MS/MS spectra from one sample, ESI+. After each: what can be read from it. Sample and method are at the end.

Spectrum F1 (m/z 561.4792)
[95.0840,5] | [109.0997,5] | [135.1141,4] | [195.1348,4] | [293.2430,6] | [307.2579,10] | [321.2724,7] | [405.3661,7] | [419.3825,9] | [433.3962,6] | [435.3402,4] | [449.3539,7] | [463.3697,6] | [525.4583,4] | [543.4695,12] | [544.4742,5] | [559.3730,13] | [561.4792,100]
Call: Neutral losses: H2O to 543.4695, 2 H2O to 525.4583. No confident formula. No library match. RT = 6.8 min

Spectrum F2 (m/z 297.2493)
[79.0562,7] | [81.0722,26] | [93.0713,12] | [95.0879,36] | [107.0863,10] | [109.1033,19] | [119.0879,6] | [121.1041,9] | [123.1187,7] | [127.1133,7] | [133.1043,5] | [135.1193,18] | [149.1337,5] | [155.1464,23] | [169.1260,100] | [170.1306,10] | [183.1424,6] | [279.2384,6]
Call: Low-mass fragments fit 93.0713 C7H9+. No confident formula. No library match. RT = 7.0 min

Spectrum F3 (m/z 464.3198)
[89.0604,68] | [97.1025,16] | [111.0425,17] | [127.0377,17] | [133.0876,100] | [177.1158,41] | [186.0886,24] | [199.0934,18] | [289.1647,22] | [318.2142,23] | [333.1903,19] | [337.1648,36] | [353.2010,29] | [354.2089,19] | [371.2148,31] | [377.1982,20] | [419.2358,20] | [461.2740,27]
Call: Low-mass fragments fit 97.1025 C7H13+, 89.0604 C4H9O2+. No confident formula. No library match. RT = 7.1 min

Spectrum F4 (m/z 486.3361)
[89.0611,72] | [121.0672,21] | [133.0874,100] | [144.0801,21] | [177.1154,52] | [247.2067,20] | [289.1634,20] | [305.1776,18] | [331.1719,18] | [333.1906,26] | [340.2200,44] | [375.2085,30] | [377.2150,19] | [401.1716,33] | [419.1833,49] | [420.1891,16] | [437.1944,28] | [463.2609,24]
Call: Low-mass fragments fit 89.0611 C4H9O2+. No confident formula. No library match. RT = 7.2 min

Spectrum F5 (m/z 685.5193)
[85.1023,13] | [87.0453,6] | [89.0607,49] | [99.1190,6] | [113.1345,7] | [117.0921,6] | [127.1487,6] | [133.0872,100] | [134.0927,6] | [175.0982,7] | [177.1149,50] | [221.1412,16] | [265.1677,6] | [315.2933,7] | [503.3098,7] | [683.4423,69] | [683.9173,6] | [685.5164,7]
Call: C35H73O12+; most likely C35H72O12 as [M+H]+. No structure assigned. Likely class: Organooxygen compounds. RT = 7.2 min.
Chance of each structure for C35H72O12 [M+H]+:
- CCCCCCCCCCCCCOCCOCCOCCOCCOCCOCCOCCOCCOCCOCCOCCO, p=0.42
- CC(C)CCCCCCCCCCOCCOCCOCCOCCOCCOCCOCCOCCOCCOCCOCCO, p=0.05
- other, p=0.53
Fragment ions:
- 85.1023: C6H13+
- 87.0453: C4H7O2+
- 89.0607: C4H9O2+
- 117.0921: C6H13O2+
- 127.1487: C9H19+
- 133.0872: C6H13O3+
- 503.3098: C22H47O12+ (loss of C13H26)

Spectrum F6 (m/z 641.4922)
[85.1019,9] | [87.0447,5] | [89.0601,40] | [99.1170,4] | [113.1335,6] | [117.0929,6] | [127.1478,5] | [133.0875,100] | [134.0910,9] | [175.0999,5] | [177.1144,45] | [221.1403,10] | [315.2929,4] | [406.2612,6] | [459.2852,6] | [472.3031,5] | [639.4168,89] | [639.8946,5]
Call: Ion formula probably C33H69O11+. This scan alone may not settle the call. Some main peaks are unassigned, so the spectrum may be mixed. RT = 7.2 min

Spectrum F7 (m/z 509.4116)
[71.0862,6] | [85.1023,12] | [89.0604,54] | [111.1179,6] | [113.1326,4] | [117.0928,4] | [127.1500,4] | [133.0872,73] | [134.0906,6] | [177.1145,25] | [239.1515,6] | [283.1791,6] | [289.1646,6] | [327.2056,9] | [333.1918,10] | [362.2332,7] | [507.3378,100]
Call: Ion formula probably C27H57O8+. RT = 7.2 min.
Chance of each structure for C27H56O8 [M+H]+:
- CCCCCCCCCCCCCOCCOCCOCCOCCOCCOCCOCCO, p=0.21
- CC(C)CCCCCCCCCCOCCOCCOCCOCCOCCOCCOCCO, p=0.04
- other, p=0.75
Fragment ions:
- 71.0862: C5H11+
- 85.1023: C6H13+
- 111.1179: C8H15+
- 113.1326: C8H17+

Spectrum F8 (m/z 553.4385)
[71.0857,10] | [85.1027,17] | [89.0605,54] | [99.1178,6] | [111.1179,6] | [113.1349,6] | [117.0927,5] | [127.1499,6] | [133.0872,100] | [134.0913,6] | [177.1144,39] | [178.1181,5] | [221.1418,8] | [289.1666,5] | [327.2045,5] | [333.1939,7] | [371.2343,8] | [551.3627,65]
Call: C29H61O9+; most likely C29H60O9 as [M+H]+. No structure assigned. This scan alone may not settle the call. RT = 7.2 min.
Chance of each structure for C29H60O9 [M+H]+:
- CCCCCCCCCCCCCOCCOCCOCCOCCOCCOCCOCCOCCO, p=0.17
- other, p=0.83
Fragment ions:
- 71.0857: C5H11+
- 85.1027: C6H13+
- 89.0605: C4H9O2+
- 99.1178: C7H15+
- 111.1179: C8H15+
- 133.0872: C6H13O3+
- 289.1666: C14H25O6+

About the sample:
Sample origin: Homo sapiens
Mass spectrometer: maXis
Preparation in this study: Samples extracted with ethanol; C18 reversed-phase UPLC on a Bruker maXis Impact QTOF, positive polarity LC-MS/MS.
Method: C18 RP-UPLC maXis Impact positive mode
Clinical group: healthy late preterm infant
Material: skin swab
